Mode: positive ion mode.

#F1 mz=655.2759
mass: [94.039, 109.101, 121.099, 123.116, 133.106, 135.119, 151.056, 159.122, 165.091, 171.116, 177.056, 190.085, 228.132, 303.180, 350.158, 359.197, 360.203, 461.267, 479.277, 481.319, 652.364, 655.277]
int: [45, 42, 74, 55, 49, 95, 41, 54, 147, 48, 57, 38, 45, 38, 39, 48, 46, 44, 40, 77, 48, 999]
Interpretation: Fragments with one fitting formula: 171.116 C13H15+, 123.116 C9H15+, 109.101 C8H13+. RT 5.5 min.

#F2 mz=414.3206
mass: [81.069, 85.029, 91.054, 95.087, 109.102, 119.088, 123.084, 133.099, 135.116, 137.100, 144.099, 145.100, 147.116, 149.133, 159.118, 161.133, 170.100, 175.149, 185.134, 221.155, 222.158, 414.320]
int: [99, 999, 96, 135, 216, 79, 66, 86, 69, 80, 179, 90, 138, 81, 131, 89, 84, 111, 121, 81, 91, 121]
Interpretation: Best ion formula, uncertain: C23H44NO5+. Confidence 0.57. RT 5.6 min.
Assigned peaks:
- 81.069: C6H9+
- 85.029: C4H5O2+
- 91.054: C7H7+
- 109.102: C8H13+
- 145.100: C11H13+
- 147.116: C11H15+
- 161.133: C12H17+
- 414.320: C23H44NO5+ (precursor)

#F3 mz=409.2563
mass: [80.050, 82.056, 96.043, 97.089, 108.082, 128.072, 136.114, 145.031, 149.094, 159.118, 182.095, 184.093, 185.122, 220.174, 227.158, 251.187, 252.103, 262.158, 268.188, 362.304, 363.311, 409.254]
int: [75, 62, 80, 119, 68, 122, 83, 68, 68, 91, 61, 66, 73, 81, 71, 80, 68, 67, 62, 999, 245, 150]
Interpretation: No confident match or formula. RT 5.6 min.

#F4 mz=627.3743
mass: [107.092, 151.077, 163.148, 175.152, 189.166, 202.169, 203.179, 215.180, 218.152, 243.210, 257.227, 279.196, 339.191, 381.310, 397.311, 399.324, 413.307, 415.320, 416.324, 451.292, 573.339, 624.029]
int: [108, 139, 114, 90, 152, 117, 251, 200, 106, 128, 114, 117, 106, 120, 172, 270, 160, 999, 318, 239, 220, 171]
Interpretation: Ion C33H55O11+, likely [M+H]+ of C33H54O11; structure open. Confidence 0.73. RT 5.6 min.
Assigned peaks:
- 163.148: C12H19+
- 203.179: C15H23+
- 215.180: C16H23+
- 243.210: C18H27+
- 279.196: C17H27O3+
- 397.311: C27H41O2+
- 399.324: C27H43O2+
- 415.320: C27H43O3+
- 573.339: C33H49O8+ loss of 3 H2O

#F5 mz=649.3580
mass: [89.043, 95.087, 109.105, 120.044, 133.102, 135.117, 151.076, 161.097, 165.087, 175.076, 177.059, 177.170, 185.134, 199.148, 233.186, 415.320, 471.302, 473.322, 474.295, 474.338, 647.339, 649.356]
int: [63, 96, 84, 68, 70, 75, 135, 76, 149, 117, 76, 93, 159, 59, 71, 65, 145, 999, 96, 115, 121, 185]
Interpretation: The ion is C33H54NaO11+. A better scan would help confirm this. Confidence 0.92. RT 5.6 min.
Assigned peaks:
- 133.102: C10H13+
- 135.117: C10H15+
- 151.076: C9H11O2+
- 161.097: C11H13O+
- 199.148: C15H19+
- 415.320: C27H43O3+
- 473.322: C27H46NaO5+
- 649.356: C33H54NaO11+ (precursor)

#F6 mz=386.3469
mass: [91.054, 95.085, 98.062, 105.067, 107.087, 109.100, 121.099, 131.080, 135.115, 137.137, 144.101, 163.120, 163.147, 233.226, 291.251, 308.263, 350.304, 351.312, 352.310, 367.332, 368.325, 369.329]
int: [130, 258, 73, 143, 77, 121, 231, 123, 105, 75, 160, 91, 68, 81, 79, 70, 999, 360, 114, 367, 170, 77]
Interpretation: Fragments with one fitting formula: 163.147 C12H19+, 144.101 C7H14NO2+, 95.085 C7H11+, 91.054 C7H7+. RT 5.7 min.

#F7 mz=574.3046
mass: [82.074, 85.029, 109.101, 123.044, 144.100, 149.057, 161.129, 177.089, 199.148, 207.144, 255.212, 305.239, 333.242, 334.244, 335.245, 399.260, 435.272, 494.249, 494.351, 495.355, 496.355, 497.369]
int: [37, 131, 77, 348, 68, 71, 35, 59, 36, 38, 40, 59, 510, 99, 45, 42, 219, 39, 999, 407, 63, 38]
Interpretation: Fragments with one fitting formula: 123.044 C7H7O2+, 109.101 C8H13+. RT 5.7 min.

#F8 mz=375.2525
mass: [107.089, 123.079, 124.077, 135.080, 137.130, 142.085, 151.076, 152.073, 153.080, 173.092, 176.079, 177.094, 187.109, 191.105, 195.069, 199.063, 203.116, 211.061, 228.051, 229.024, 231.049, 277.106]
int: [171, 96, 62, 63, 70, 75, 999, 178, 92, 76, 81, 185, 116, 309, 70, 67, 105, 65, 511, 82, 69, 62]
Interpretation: Best ion formula, uncertain: C23H35O4+. Some main peaks are unassigned, so the spectrum may be mixed. RT 5.8 min.

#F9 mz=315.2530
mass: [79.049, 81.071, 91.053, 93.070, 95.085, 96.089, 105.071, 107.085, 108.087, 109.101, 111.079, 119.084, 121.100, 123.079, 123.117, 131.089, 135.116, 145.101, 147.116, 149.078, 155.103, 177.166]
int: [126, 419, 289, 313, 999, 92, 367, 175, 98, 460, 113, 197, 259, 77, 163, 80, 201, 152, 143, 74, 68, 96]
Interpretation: Ion C18H35O4+, likely [M+H]+ of C18H34O4; structure open. A better scan would help confirm this. Confidence 0.85. RT 5.8 min.
Assigned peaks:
- 81.071: C6H9+
- 91.053: C7H7+
- 93.070: C7H9+
- 95.085: C7H11+
- 107.085: C8H11+
- 109.101: C8H13+
- 123.117: C9H15+
- 135.116: C10H15+
- 145.101: C11H13+
- 147.116: C11H15+

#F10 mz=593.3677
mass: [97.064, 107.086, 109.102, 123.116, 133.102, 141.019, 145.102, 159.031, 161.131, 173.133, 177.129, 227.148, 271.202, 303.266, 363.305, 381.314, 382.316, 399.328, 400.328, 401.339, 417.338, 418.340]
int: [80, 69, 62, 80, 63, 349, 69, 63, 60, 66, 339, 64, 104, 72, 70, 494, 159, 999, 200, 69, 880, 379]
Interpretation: The ion is C33H53O9+. A better scan would help confirm this. RT 5.8 min.

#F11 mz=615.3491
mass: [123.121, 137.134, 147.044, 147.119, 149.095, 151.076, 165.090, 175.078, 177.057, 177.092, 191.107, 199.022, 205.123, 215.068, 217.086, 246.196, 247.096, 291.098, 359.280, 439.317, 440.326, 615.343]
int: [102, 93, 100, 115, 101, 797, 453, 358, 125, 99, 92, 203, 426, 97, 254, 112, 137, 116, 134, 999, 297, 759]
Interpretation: Losses from the precursor: C6H8O6 to 439.317. RT 5.8 min.

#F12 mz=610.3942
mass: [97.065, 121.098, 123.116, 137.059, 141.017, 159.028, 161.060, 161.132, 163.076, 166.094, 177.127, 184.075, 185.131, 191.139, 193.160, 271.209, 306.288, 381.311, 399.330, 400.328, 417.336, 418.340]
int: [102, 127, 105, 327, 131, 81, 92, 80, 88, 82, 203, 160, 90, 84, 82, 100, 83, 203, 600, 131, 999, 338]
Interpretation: Best ion formula, uncertain: C33H56NO9+. This ion alone may not settle the call. Confidence 0.85. RT 5.8 min.
Assigned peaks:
- 97.065: C6H9O+
- 123.116: C9H15+
- 137.059: C8H9O2+
- 141.017: C6H5O4+
- 159.028: C6H7O5+
- 161.060: C10H9O2+
- 161.132: C12H17+
- 163.076: C10H11O2+
- 177.127: C12H17O+
- 184.075: C12H10NO+
- 417.336: C27H45O3+

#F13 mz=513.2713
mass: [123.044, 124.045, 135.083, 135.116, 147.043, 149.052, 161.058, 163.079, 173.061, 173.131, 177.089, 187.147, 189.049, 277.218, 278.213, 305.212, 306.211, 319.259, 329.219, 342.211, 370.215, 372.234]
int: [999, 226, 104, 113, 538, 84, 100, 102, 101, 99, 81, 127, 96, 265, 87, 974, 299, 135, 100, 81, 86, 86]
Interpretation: Fragments with one fitting formula: 135.116 C10H15+, 123.044 C7H7O2+. RT 6.0 min.

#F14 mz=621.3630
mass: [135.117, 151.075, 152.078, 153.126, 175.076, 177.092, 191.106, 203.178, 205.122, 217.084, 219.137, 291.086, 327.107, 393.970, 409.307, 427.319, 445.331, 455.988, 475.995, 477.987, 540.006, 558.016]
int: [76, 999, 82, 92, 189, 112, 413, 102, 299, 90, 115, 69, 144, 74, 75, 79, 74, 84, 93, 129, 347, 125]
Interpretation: Ion C34H53O10+, likely [M+H]+ of C34H52O10; structure open. Confidence 0.76. RT 6.0 min.
Assigned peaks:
- 135.117: C10H15+
- 151.075: C9H11O2+
- 175.076: C11H11O2+
- 191.106: C12H15O2+
- 203.178: C15H23+
- 205.122: C13H17O2+
- 219.137: C14H19O2+
- 291.086: C15H15O6+
- 327.107: C15H19O8+
- 427.319: C28H43O3+
- 445.331: C28H45O4+

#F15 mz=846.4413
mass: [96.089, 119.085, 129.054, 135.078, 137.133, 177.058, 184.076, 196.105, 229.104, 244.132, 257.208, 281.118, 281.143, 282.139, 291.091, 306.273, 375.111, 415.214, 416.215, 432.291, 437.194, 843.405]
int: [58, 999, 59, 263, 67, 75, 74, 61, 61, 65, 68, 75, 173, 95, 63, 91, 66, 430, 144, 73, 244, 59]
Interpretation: Best ion formula, uncertain: C48H64NO12+. This ion alone may not settle the call. Confidence 0.75. RT 6.0 min.
Assigned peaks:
- 119.085: C9H11+
- 129.054: C6H9O3+
- 137.133: C10H17+
- 184.076: C12H10NO+
- 291.091: C8H19O11+
- 415.214: C27H29NO3+•
- 437.194: C26H29O6+

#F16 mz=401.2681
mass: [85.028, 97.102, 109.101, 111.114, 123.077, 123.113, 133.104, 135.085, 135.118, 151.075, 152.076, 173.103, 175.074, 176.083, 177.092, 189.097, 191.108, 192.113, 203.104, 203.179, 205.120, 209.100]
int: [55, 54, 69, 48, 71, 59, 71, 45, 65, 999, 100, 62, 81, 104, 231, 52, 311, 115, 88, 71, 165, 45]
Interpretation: Ion C25H37O4+, likely [M+H]+ of C25H36O4; structure open. Confidence 0.85. RT 6.0 min.
Assigned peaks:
- 85.028: C4H5O2+
- 97.102: C7H13+
- 109.101: C8H13+
- 151.075: C9H11O2+
- 175.074: C11H11O2+
- 176.083: C11H12O2+•
- 203.179: C15H23+
Structure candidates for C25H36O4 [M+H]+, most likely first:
- 11'-carboxy-gamma-tocotrienol, CC(=CCCC1(C)CCc2cc(O)c(C)c(C)c2O1)CCC=C(C)CCC(=O)O 37%
- CCOC(=O)C(=CCCC(C)=CCc1cc(OC)ccc1OC)CCC=C(C)C 5%
- other 58%

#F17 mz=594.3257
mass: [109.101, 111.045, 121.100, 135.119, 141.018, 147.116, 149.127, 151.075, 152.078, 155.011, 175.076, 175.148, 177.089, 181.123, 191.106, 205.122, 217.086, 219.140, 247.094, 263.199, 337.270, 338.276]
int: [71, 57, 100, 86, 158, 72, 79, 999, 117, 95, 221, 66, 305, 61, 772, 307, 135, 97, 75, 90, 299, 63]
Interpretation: Best ion formula, uncertain: C31H48NO10+. This ion alone may not settle the call. Confidence 0.66. RT 6.0 min.
Assigned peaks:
- 109.101: C8H13+
- 111.045: C6H7O2+
- 121.100: C9H13+
- 141.018: C6H5O4+
- 147.116: C11H15+
- 151.075: C9H11O2+
- 175.148: C13H19+
- 181.123: C11H17O2+
- 191.106: C12H15O2+
- 205.122: C13H17O2+
- 217.086: C13H13O3+
- 263.199: C17H27O2+

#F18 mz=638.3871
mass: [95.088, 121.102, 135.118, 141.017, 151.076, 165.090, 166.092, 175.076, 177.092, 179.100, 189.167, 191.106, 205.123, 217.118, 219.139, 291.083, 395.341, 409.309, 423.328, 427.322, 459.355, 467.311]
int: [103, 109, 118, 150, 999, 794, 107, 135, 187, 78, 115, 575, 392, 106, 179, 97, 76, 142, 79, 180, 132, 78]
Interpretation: Best ion formula, uncertain: C34H56NO10+. A better scan would help confirm this. RT 6.0 min.

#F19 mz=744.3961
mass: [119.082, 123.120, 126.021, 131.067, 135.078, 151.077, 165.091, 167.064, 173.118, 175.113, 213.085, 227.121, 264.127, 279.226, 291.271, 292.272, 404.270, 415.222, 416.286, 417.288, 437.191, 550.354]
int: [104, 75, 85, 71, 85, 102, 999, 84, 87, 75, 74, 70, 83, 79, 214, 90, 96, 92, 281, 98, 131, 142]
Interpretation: Ion C37H62NO12S+, likely [M+H]+ of C37H61NO12S; structure open. A better scan would help confirm this. Confidence 0.84. RT 6.0 min.
Assigned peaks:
- 165.091: C10H13O2+
- 173.118: C9H17O3+
- 264.127: C11H22NO4S+
Structure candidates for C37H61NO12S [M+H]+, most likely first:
- Cc1c(C)c2c(c(C)c1OC1OC(C(=O)O)C(O)C(O)C1O)CCC(C)(CCCC(C)CCCC(C)CCCC(C)C(=O)NCCS(=O)(=O)O)O2 (in silico) 17%
- other 83%

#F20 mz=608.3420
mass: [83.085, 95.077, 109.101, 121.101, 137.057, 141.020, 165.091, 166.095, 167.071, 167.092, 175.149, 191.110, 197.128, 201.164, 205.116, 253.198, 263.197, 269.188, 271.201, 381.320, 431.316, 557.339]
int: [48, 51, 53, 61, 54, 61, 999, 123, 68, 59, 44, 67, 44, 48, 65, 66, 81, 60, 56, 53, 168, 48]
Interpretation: Fragments with one fitting formula: 165.091 C10H13O2+, 121.101 C9H13+, 109.101 C8H13+. RT 6.1 min.

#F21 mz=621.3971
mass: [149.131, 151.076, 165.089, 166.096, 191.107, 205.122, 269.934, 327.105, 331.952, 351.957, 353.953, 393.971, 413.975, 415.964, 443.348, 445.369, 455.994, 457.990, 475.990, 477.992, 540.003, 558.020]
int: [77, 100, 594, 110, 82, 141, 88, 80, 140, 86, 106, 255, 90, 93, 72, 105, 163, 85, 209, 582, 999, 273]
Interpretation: Best ion formula, uncertain: C35H57O9+. A better scan would help confirm this. Some main peaks are unassigned, so the spectrum may be mixed. RT 6.2 min.

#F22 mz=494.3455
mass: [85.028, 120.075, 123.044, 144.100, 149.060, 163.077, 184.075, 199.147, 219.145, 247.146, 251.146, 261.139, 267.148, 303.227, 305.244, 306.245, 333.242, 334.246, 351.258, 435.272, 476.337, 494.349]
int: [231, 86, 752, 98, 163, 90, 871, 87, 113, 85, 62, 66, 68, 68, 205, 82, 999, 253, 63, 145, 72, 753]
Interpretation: Losses from the precursor: C3H9N to 435.272. Fragments with one fitting formula: 123.044 C7H7O2+, 85.028 C4H5O2+. RT 6.2 min.

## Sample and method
Organism: Mus musculus
Mass spectrometer: maXis
Preparation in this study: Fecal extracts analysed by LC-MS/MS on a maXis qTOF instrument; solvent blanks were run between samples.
Time: 48 hours
Material: feces
Treatment: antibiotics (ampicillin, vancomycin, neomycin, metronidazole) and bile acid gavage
Method: maXis qTOF, LC-MS/MS
Project: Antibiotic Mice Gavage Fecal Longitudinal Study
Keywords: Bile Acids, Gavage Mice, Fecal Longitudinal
